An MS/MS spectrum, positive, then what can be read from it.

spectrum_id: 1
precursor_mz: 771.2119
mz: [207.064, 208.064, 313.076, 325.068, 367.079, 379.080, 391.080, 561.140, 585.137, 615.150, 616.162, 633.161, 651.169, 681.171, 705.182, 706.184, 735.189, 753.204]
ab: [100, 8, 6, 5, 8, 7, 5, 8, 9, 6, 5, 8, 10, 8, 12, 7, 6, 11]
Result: The ion is C37H39O18+. This scan alone may not settle the call. Observed at 3.9 min.

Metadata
Source given for the study: food metagenome
Mass spectrometer: maXis
Sample: material: medium grain couscous
Data set: GFOP - subsets - Qemistree
Accession: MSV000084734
